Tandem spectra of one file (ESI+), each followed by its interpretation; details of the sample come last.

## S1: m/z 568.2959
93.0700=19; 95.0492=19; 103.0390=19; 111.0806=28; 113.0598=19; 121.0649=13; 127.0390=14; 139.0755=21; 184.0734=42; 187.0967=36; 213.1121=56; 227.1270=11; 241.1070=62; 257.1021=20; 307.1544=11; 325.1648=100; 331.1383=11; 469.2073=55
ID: Small ions: 139.0755 C8H11O2+, 127.0390 C6H7O3+, 121.0649 C8H9O+, 113.0598 C6H9O2+, 111.0806 C7H11O+, 103.0390 C4H7O3+, 95.0492 C6H7O+, 93.0700 C7H9+. Elutes at 366 s.

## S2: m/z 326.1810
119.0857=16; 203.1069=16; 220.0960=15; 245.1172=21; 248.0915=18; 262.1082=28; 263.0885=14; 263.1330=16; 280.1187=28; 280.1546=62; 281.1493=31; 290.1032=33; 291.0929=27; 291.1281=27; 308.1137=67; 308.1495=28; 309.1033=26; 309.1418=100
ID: Best ion formula, uncertain: C13H28NO8+. This spectrum alone may not be enough to confirm it. Elutes at 188 s.

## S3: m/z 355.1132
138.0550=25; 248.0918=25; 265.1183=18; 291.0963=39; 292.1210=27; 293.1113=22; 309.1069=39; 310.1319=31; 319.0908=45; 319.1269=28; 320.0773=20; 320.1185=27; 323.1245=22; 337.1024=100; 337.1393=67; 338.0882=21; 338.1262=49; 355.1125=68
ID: Ion C15H19N2O8+, likely [M+H]+ of C15H18N2O8; structure open. Elutes at 106 s.

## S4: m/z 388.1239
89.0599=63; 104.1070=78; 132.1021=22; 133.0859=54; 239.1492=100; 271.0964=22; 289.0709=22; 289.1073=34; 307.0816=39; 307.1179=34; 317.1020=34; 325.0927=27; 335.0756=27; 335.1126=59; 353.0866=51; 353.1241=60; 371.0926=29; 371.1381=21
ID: Ion formula C16H22NO10+; adduct and structure open. Elutes at 150 s.
Peak formulas, by exact mass: 89.0599: C4H9O2+; 133.0859: C6H13O3+; 289.0709: C15H13O6+; 307.0816: C15H15O7+; 325.0927: C15H17O8+; 335.0756: C16H15O8+; 353.0866: C16H17O9+

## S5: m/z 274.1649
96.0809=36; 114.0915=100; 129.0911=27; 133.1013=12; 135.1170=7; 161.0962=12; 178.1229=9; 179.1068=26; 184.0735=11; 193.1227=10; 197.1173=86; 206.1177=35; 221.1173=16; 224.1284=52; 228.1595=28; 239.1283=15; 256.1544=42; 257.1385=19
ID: [M+H]+ of C13H23NO5; best candidate, uncertain: 6-[(6-methoxy-6-oxohexyl)amino]-6-oxohexanoic acid, COC(=O)CCCCCNC(=O)CCCCC(=O)O. Class: Fatty Acyls. Elutes at 289 s.
Chance of each structure for C13H23NO5 [M+H]+: 6-[(6-methoxy-6-oxohexyl)amino]-6-oxohexanoic acid, COC(=O)CCCCCNC(=O)CCCCC(=O)O, p=62%; other, p=38%
Peak formulas, by exact mass: 96.0809: C6H10N+; 114.0915: C6H12NO+; 129.0911: C7H13O2+; 133.1013: C10H13+; 135.1170: C10H15+; 161.0962: C11H13O+; 178.1229: C11H16NO+; 179.1068: C11H15O2+; 184.0735: C9H12O4+•; 193.1227: C12H17O2+; 197.1173: C11H17O3+; 206.1177: C12H16NO2+; 221.1173: C13H17O3+; 224.1284: C12H18NO3+; 228.1595: C12H22NO3+; 239.1283: C13H19O4+; 256.1544: C13H22NO4+; 257.1385: C13H21O5+

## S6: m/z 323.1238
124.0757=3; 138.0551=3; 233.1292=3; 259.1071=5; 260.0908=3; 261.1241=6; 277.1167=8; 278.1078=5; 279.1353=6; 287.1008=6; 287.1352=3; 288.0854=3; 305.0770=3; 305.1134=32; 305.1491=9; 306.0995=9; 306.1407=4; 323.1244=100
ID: Ion formula C15H19N2O6+; adduct and structure open. Elutes at 76 s.

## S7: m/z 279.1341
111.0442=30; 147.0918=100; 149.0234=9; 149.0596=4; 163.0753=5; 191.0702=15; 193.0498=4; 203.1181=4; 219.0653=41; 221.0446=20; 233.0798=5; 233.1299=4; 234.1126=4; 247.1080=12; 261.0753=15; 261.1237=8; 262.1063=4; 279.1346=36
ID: [M+H]+ of C14H18N2O4; best candidate, uncertain: alpha-ribazole, Cc1cc2ncn(C3OC(CO)C(O)C3O)c2cc1C. Elutes at 182 s.
Chance of each structure for C14H18N2O4 [M+H]+: alpha-ribazole, Cc1cc2ncn(C3OC(CO)C(O)C3O)c2cc1C, p=67%; other, p=33%
Peak formulas, by exact mass: 111.0442: C6H7O2+; 147.0918: C9H11N2+; 149.0234: C8H5O3+; 149.0596: C9H9O2+; 163.0753: C10H11O2+; 191.0702: C11H11O3+; 219.0653: C12H11O4+; 234.1126: C13H16NO3+; 247.1080: C13H15N2O3+; 261.1237: C14H17N2O3+; 279.1346: C14H19N2O4+ (precursor)

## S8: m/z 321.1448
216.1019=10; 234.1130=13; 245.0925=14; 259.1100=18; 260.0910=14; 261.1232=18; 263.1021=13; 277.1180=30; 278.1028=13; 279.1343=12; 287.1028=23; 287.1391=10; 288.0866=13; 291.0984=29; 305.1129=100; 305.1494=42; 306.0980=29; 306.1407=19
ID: Best ion formula, uncertain: C16H21N2O5+. A better scan would help confirm this. Elutes at 126 s.
Peak formulas, by exact mass: 216.1019: C13H14NO2+; 234.1130: C13H16NO3+; 245.0925: C13H13N2O3+; 260.0910: C14H14NO4+; 261.1232: C14H17N2O3+; 263.1021: C13H15N2O4+; 277.1180: C14H17N2O4+; 278.1028: C14H16NO5+; 279.1343: C14H19N2O4+; 287.1028: C15H15N2O4+; 291.0984: C14H15N2O5+; 305.1129: C15H17N2O5+

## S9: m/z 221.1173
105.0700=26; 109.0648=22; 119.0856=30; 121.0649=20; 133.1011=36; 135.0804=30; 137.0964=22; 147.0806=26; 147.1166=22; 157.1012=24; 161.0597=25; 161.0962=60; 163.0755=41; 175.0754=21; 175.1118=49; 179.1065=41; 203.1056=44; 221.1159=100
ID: Precursor loses C2H2O to 179.1065, CH2O2 to 175.1118, C2H4O2 to 161.0962, CH2O2 + H2O to 157.1012. Small ions: 157.1012 C12H13+, 147.1166 C11H15+, 137.0964 C9H13O+, 135.0804 C9H11O+, 133.1011 C10H13+, 121.0649 C8H9O+, 119.0856 C9H11+, 109.0648 C7H9O+, 105.0700 C8H9+. Elutes at 367 s.

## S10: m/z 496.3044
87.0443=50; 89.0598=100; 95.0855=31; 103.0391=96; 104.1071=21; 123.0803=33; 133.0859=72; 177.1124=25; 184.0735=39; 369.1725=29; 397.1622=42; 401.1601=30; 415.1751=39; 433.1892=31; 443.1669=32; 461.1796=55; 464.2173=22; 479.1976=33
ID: Best ion formula, uncertain: C23H47NO8P+. This spectrum alone may not be enough to confirm it. Elutes at 325 s.
Peak formulas, by exact mass: 87.0443: C4H7O2+; 89.0598: C4H9O2+; 95.0855: C7H11+; 103.0391: C4H7O3+; 104.1071: C5H14NO+; 123.0803: C8H11O+; 133.0859: C6H13O3+; 177.1124: C8H17O4+; 184.0735: C5H15NO4P+

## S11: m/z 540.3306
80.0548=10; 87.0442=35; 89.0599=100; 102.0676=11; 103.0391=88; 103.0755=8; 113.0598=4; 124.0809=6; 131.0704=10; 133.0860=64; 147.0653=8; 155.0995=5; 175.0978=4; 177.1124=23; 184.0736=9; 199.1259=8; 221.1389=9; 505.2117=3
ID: Small ions: 147.0653 C6H11O4+, 133.0860 C6H13O3+, 131.0704 C6H11O3+, 103.0755 C5H11O2+, 103.0391 C4H7O3+, 89.0599 C4H9O2+, 87.0442 C4H7O2+. Possible markers: 133.0860 (polyethylene glycol unit), 89.0599 (polyethylene glycol unit). Candidate ion formulas, none certain: C25H51NO9P+ (79% of fragment height). Elutes at 332 s.

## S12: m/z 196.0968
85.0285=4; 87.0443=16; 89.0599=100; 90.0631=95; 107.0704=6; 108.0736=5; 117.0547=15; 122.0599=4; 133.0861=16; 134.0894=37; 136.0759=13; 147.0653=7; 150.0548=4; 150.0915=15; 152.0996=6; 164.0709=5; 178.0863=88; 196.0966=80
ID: Ion C10H14NO3+, likely [M+H]+ of C10H13NO3; structure open. Elutes at 102 s.
Peak formulas, by exact mass: 85.0285: C4H5O2+; 87.0443: C4H7O2+; 89.0599: C4H9O2+; 107.0704: C4H11O3+; 117.0547: C5H9O3+; 136.0759: C8H10NO+; 150.0548: C8H8NO2+; 150.0915: C9H12NO+; 164.0709: C9H10NO2+; 178.0863: C10H12NO2+; 196.0966: C10H14NO3+ (precursor)

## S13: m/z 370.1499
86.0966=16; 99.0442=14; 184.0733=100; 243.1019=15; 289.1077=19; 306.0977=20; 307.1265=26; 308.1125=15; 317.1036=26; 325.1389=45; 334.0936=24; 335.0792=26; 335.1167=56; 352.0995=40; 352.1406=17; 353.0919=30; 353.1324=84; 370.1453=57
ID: Precursor loses H2O to 352.1406. Small ions: 99.0442 C5H7O2+, 86.0966 C5H12N+. Elutes at 129 s.

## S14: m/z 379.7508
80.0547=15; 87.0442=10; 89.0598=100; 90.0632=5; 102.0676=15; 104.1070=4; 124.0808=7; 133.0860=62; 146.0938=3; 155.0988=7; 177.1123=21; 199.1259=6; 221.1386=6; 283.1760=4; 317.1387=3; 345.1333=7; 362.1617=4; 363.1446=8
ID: Small ions: 133.0860 C6H13O3+, 89.0598 C4H9O2+, 87.0442 C4H7O2+. Possible markers: 133.0860 (polyethylene glycol unit), 89.0598 (polyethylene glycol unit). Elutes at 286 s.

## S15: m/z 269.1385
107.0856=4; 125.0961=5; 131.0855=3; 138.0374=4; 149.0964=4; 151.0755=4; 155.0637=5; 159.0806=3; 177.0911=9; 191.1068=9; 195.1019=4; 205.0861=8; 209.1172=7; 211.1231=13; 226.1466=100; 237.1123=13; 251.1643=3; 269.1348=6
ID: Ion C14H21O5+, likely [M+H]+ of C14H20O5; structure open. Some main peaks are unassigned, so the spectrum may be mixed. Elutes at 376 s.

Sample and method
Source given for the study: Ocean Environmental Samples
MS platform: Q Exactive
This injection: method: Q Exactive
Project: 220420 EcoHABMBARI0421 EnvMetabOrbi
Accession: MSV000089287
